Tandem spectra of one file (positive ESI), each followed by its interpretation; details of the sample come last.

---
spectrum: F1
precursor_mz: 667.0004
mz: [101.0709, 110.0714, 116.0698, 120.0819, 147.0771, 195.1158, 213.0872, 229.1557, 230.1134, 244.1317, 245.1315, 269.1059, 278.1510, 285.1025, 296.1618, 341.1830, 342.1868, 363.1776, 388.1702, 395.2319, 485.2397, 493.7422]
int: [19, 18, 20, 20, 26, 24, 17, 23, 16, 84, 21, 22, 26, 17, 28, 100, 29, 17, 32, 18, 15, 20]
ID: Low-mass fragments fit 116.0698 C5H10NO2+, 101.0709 C4H9N2O+. RT 282 s.

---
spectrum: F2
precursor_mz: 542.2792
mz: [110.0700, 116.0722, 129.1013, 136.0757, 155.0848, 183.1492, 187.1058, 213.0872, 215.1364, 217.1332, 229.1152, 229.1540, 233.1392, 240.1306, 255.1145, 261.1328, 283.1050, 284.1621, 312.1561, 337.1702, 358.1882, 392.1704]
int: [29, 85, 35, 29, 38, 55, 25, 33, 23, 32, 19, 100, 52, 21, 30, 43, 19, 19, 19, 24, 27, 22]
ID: Low-mass fragments fit 116.0722 C5H10NO2+. RT 287 s.

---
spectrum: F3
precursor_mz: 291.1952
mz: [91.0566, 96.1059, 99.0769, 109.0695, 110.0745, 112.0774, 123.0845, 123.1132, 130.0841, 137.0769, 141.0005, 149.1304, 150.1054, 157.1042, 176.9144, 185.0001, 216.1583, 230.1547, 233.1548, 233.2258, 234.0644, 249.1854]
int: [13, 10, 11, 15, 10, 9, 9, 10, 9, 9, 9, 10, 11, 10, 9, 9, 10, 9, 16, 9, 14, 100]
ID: Ion formula probably C18H27O3+. (p = 0.87). RT 390 s.
Assigned peaks: 233.1548 C15H21O2+; 249.1854 C16H25O2+
Candidates for C18H26O3 [M+H]+, with the chance of each: Inocoterone acetate, CCC1=C2CCC3(C)C(OC(C)=O)CCC3C2CCC1=O, p=0.47; COc1cc(C)c(OC(C)=O)c2c1C(C)CCC2C(C)C, p=0.03; other, p=0.50

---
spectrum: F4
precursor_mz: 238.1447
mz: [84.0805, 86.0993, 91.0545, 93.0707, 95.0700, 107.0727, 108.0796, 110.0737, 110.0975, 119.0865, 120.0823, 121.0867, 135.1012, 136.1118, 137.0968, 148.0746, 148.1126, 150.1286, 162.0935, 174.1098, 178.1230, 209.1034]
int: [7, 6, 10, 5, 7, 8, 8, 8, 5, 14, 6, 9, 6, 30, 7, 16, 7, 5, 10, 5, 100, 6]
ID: C13H20NO3+; most likely C13H19NO3 as [M+H]+. No structure assigned. (p = 0.75). RT 306 s.
Assigned peaks: 84.0805 C5H10N+; 91.0545 C7H7+; 93.0707 C7H9+; 108.0796 C7H10N+; 110.0975 C7H12N+; 119.0865 C9H11+; 120.0823 C8H10N+; 121.0867 C5H13O3+; 135.1012 C6H15O3+; 136.1118 C9H14N+; 137.0968 C9H13O+; 148.0746 C9H10NO+; 148.1126 C10H14N+; 150.1286 C10H16N+; 178.1230 C11H16NO+

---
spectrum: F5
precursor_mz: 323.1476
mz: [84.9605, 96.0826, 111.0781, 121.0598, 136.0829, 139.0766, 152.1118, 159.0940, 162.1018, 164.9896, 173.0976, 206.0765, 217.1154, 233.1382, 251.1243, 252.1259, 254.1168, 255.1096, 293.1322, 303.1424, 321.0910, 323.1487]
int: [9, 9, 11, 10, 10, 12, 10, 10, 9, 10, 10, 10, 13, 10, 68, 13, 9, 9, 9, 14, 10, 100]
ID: Losses from the precursor: HF to 303.1424. Low-mass fragments fit 96.0826 C6H10N+. RT 342 s.

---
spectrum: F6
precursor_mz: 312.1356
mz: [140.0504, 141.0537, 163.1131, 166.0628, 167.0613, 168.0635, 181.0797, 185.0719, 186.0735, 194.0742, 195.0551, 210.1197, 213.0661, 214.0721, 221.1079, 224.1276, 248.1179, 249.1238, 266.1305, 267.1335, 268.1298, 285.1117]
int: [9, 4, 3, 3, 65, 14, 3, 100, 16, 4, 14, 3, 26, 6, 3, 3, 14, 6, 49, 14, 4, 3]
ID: Tentatively CC(C)C(NC(=O)c1cc2c(cn1)[nH]c1ccccc12)C(=O)O (C17H17N3O3, [M+H]+). (p = 0.57). RT 342 s.
Assigned peaks: 140.0504 C10H6N+; 167.0613 C11H7N2+; 185.0719 C11H9N2O+; 195.0551 C12H7N2O+; 213.0661 C12H9N2O2+; 248.1179 C16H14N3+; 266.1305 C16H16N3O+
Candidates for C17H17N3O3 [M+H]+, with the chance of each: CC(C)C(NC(=O)c1cc2c(cn1)[nH]c1ccccc12)C(=O)O, p=0.57; CC(C)C(NC(=O)c1nccc2c1[nH]c1ccccc12)C(=O)O (in silico), p=0.05; other, p=0.38

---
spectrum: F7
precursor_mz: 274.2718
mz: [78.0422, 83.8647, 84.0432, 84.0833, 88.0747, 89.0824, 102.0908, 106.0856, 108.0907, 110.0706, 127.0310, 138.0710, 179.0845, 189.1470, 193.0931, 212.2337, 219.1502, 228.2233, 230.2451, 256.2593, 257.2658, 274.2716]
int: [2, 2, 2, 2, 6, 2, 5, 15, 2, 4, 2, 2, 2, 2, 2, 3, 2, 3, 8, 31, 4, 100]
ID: The ion is C16H36NO2+. This scan alone may not settle the call. RT 318 s.

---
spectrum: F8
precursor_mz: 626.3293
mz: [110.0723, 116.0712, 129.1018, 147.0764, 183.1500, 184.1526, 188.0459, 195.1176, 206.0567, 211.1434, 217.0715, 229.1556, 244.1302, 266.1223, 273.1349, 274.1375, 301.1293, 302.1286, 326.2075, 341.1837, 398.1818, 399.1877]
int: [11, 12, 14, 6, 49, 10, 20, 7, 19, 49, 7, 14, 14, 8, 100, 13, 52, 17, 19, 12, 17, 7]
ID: C31H44N7O7+; most likely C31H43N7O7 as [M+H]+. No structure assigned. (p = 0.81). RT 286 s.
Assigned peaks: 110.0723 C5H8N3+; 116.0712 C5H10NO2+; 129.1018 C6H13N2O+; 147.0764 C5H11N2O3+; 183.1500 C10H19N2O+; 188.0459 C9H6N3O2+; 195.1176 C15H15+; 206.0567 C9H8N3O3+; 211.1434 C11H19N2O2+; 229.1556 C11H21N2O3+

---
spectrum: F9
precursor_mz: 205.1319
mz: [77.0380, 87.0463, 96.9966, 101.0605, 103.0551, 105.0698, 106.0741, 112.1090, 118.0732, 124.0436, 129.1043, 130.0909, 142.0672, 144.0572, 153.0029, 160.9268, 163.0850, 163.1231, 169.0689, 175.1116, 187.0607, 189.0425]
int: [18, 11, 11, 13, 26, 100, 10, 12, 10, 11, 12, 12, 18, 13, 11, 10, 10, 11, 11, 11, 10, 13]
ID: Losses from the precursor: C2H2O to 163.1231, C3H6 to 163.0850. Tentative formulas, best first: C12H17N2O+ (score 0.10, explains 42%). RT 294 s.

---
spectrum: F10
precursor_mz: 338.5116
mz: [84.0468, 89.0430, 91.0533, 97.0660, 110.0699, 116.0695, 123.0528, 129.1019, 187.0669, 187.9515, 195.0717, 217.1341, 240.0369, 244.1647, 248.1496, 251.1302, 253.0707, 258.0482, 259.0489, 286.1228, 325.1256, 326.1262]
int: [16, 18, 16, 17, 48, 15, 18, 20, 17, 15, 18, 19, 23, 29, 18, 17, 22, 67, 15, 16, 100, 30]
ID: Low-mass fragments fit 116.0695 C5H10NO2+. RT 318 s.

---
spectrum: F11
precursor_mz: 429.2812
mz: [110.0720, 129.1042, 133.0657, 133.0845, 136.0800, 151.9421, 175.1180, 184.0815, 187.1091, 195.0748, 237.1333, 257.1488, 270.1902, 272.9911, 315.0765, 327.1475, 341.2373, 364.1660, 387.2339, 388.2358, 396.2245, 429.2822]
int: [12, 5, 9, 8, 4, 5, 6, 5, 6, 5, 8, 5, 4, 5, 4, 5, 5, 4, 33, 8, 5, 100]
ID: Losses from the precursor: C3H6 to 387.2339. Low-mass fragments fit 129.1042 C6H13N2O+. RT 335 s.

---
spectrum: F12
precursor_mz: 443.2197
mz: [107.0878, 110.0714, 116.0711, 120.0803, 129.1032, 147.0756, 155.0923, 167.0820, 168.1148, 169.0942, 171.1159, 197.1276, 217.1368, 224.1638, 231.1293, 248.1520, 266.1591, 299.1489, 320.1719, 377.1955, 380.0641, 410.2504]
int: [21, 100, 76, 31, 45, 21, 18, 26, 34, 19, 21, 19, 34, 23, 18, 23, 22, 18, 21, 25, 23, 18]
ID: Low-mass fragments fit 116.0711 C5H10NO2+. RT 284 s.

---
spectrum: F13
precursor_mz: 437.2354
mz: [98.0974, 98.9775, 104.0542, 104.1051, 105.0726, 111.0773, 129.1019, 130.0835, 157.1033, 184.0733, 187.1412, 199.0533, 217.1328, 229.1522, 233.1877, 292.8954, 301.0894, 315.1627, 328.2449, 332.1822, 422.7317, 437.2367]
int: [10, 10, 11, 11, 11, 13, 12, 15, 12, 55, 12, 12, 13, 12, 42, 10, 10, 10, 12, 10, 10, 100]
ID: Low-mass fragments fit 98.0974 C6H12N+. RT 324 s.

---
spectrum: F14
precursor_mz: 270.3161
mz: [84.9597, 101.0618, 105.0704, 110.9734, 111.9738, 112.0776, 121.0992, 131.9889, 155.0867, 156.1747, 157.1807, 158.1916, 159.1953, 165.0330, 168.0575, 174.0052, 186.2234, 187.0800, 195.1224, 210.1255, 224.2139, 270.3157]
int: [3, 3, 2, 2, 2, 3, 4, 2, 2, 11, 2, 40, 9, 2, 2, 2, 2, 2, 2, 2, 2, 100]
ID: Ion formula probably C18H40N+. Class: Organonitrogen compounds. (p = 0.87). RT 372 s.
Assigned peaks: 156.1747 C10H22N+; 158.1916 C10H24N+; 186.2234 C12H28N+; 270.3157 C18H40N+ precursor

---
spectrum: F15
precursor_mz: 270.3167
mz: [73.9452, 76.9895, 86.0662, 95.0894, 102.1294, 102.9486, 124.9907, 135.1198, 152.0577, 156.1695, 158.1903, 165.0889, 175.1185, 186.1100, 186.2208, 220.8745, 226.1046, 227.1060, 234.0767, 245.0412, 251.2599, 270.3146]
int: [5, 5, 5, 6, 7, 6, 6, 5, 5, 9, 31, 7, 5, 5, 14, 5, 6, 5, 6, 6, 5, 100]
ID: Ion formula probably C18H40N+. RT 369 s.

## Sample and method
Source given for the study: environmental samples
Mass spectrometer: maXis
Preparation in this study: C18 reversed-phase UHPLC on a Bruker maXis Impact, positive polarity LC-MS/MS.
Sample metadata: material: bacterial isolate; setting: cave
Study: Cave Bacteria Metabolic Profiling
